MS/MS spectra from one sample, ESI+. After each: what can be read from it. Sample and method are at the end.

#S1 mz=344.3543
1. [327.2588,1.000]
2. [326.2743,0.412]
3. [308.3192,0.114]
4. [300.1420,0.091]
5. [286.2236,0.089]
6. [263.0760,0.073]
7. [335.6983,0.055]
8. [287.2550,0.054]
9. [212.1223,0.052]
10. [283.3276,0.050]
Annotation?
Best ion formula, uncertain: C21H46NO2+. This scan alone may not settle the call. Much of the strong signal is not assigned to this ion. It comes off at 636 s.

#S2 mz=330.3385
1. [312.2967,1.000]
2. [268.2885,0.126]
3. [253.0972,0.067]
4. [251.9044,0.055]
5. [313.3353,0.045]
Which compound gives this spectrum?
Best ion formula, uncertain: C20H44NO2+. Much of the strong signal is not assigned to this ion. It comes off at 634 s.

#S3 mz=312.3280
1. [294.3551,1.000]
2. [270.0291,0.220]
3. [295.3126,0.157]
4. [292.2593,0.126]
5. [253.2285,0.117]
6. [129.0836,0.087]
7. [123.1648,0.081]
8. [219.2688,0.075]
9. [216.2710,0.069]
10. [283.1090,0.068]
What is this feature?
Best ion formula, uncertain: C20H42NO+. This scan alone may not settle the call. Much of the strong signal is not assigned to this ion. It comes off at 637 s.

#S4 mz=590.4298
1. [133.0868,1.000]
2. [291.2338,0.699] C19H31O2+
3. [247.2070,0.549] C17H27O+
4. [177.1138,0.257]
5. [165.0924,0.254] C10H13O2+
6. [121.0656,0.191] C8H9O+
7. [209.1194,0.136] C12H17O3+
8. [263.2227,0.095] C14H31O4+
9. [147.0815,0.070] C10H11O+
10. [366.8501,0.065]
What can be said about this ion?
Tentatively CCCCCCCCCc1ccc(OCCOCCOCCOCCOCCOCCOCCOCCO)cc1 or a related isomer (C31H56O9, [M+NH4]+). It comes off at 637 s.
Candidates for C31H56O9 [M+NH4]+, with the chance of each: CCCCCCCCCc1ccc(OCCOCCOCCOCCOCCOCCOCCOCCO)cc1 0.34; CCC(C)CCC(CC)c1ccc(OCCOCCOCCOCCOCCOCCOCCOCCO)cc1 0.04; CCCCCCC(C)(C)c1ccc(OCCOCCOCCOCCOCCOCCOCCOCCO)cc1 0.04; CCCCC(CCCC)c1ccc(OCCOCCOCCOCCOCCOCCOCCOCCO)cc1 0.03; other 0.55

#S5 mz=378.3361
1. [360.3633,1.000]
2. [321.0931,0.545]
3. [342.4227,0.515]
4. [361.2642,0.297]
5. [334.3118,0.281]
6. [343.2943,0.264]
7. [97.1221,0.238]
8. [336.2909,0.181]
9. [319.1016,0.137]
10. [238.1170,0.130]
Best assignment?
Composition C22H45NNaO2+; not identified further. Another ion of the same compound would help confirm this. Much of the strong signal is not assigned to this ion. It comes off at 639 s.

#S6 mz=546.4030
1. [133.0867,1.000]
2. [291.2340,0.603] C19H31O2+
3. [247.2066,0.377] C17H27O+
4. [165.0923,0.328] C10H13O2+
5. [177.1128,0.247]
6. [209.1199,0.194]
7. [121.0655,0.189] C8H9O+
8. [147.0816,0.152] C10H11O+
9. [403.2386,0.151]
10. [323.9998,0.096]
Identity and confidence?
Tentatively CCCCCCCCCc1ccc(OCCOCCOCCOCCOCCOCCOCCO)cc1 or a related isomer (C29H52O8, [M+NH4]+). It comes off at 640 s.
Candidates for C29H52O8 [M+NH4]+, with the chance of each: CCCCCCCCCc1ccc(OCCOCCOCCOCCOCCOCCOCCO)cc1 0.21; CCCCCCC(C)(C)c1ccc(OCCOCCOCCOCCOCCOCCOCCO)cc1 0.17; other 0.62

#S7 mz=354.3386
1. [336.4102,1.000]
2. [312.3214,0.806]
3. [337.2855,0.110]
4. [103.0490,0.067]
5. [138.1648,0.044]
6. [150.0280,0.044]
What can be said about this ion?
Best ion formula, uncertain: C22H44NO2+. This scan alone may not settle the call. Much of the strong signal is not assigned to this ion. It comes off at 642 s.

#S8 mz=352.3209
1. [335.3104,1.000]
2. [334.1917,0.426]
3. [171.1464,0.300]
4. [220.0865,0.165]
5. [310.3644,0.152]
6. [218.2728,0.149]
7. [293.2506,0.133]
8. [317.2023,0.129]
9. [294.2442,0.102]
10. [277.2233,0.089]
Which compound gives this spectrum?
Best ion formula, uncertain: C20H43NNaO2+. Another ion of the same compound would help confirm this. Much of the strong signal is not assigned to this ion. It comes off at 637 s.

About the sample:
Organism or sample type: Homo sapiens
MS platform: LTQ Orbitrap Velos
Study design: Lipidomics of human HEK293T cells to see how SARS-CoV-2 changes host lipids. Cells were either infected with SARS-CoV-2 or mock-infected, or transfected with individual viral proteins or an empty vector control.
This injection: material: cells; strain: HEK293T; treatment: viral protein NSP5 plasmid; time: 48 h
Title: A global lipid map reveals host dependency factors conserved across SARS-CoV-2 variants
MassIVE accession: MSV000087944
